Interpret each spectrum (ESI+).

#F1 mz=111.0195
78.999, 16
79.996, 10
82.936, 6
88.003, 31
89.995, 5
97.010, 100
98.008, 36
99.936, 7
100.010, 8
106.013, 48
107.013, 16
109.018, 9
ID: Ion formula probably C2H8O3P+. This scan alone may not settle the call. Some main peaks are unassigned, so the spectrum may be mixed. Retention 834 s.

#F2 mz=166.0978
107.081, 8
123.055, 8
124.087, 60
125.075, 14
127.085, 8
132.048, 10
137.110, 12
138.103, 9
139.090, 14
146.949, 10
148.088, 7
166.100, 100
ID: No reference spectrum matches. Tentative formulas, best first: C8H12N3O+, score 0.11. Losses from the precursor: CO to 138.103, C2H2O to 124.087. Retention 807 s.

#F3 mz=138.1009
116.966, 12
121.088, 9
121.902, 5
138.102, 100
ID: Ion formula probably C7H12N3+. This scan alone may not settle the call. Retention 808 s.

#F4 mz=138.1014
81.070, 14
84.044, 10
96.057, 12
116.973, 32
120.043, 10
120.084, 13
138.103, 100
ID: Ion formula probably C7H12N3+. Retention 810 s.

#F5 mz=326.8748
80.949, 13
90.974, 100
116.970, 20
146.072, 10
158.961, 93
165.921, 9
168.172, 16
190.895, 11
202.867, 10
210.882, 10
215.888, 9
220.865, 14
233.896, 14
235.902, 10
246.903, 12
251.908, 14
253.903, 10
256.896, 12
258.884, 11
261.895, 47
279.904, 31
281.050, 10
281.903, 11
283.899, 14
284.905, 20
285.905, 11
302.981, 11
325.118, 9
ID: Likely inorganic or metal-containing ion. This scan alone may not settle the call. Retention 820 s.

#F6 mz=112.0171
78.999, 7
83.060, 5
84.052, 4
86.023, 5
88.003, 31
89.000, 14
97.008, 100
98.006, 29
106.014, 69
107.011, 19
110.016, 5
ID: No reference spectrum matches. No formula scored well. Retention 817 s.

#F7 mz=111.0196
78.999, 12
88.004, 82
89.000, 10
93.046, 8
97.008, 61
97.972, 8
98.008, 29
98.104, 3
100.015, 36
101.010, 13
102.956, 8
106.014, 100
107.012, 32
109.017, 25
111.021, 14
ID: Ion formula probably C2H8O3P+. This scan alone may not settle the call. Some main peaks are unassigned, so the spectrum may be mixed. Retention 827 s.

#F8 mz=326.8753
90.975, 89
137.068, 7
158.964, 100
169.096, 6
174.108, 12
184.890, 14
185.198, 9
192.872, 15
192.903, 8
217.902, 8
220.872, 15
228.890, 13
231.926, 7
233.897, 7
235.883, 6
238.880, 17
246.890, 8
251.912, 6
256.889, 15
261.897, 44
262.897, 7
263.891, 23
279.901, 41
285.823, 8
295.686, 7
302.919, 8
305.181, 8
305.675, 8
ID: Likely inorganic or metal-containing ion. This scan alone may not settle the call. Retention 821 s.

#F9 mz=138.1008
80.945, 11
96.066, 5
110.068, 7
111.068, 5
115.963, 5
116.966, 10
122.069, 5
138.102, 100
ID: Ion formula probably C7H12N3+. This scan alone may not settle the call. Retention 819 s.

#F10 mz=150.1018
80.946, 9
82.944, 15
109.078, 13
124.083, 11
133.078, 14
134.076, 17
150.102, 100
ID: Ion formula probably C8H12N3+. This scan alone may not settle the call. Retention 833 s.

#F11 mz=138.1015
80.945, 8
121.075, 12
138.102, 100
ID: Ion C7H12N3+, likely [M+H]+ of C7H11N3; structure open. This scan alone may not settle the call. Retention 813 s.
Ranked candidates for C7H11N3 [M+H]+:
  4-iminocyclohexene-1-carboximidamide, N=C1CC=C(C(=N)N)CC1 0.20
  (2-aminophenyl)methanediamine, Nc1ccccc1C(N)N 0.06
  4,5,6,7-tetrahydro-1H-indazol-5-amine, NC1CCc2[nH]ncc2C1 0.04
  none of these 0.70
Annotated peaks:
  121.075 C7H9N2+ loss of NH3
  138.102 C7H12N3+ precursor

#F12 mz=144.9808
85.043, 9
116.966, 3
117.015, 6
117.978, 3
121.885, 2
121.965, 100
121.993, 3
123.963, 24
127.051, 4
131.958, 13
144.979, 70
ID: Likely inorganic or metal-containing ion. Retention 808 s.

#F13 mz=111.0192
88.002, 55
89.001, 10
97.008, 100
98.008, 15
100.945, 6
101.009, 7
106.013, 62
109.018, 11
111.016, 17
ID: Ion formula probably C2H8O3P+. This scan alone may not settle the call. Some main peaks are unassigned, so the spectrum may be mixed. Retention 833 s.

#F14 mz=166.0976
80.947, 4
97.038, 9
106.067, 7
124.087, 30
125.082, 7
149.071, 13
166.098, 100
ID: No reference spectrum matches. Tentative formulas, best first: C8H12N3O+, score 0.79. If right, neutral C8H11N3O, [M+H]+. Assuming C8H12N3O+: assigned ions: 149.071 C8H9N2O+, 97.038 C4H5N2O+. Losses from the precursor: NH3 to 149.071, C2H2O to 124.087. Retention 808 s.

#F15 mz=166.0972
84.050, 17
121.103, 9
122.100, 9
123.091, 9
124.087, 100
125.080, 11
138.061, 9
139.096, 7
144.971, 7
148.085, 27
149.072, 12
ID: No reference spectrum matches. Tentative formulas, best first: C8H12N3O+, score 0.83. If right, neutral C8H11N3O, [M+H]+. Assuming C8H12N3O+: peaks explained: 148.085 C8H10N3+, 124.087 C6H10N3+, 123.091 C7H11N2+. Losses from the precursor: C2H2O to 124.087. Retention 809 s.

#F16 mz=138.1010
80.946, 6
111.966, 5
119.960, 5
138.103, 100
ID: Ion formula probably C7H12N3+. Retention 812 s.

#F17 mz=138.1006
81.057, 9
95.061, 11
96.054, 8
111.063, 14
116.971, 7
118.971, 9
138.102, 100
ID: Ion formula probably C7H12N3+. This scan alone may not settle the call. Retention 814 s.

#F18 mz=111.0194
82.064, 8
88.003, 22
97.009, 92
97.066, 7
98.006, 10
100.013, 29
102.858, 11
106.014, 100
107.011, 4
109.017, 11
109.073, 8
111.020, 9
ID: Ion formula probably C2H8O3P+. This scan alone may not settle the call. Some main peaks are unassigned, so the spectrum may be mixed. Retention 832 s.

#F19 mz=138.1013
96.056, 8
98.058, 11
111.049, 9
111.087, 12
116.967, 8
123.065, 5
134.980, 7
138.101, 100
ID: Ion C7H12N3+, likely [M+H]+ of C7H11N3; structure open. Retention 809 s.

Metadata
Organism or sample type: Citrus sinensis
Instrument: maXis 4G
Preparation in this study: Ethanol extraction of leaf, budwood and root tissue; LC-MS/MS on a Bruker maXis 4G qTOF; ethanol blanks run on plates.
Sample metadata: extract: ethanol; setting: orchard grove; material: Leaf; strain: Parson Brown scion; genotype: rootstock Sour Orange; disease rating: 2.5; health: Survivor
Study: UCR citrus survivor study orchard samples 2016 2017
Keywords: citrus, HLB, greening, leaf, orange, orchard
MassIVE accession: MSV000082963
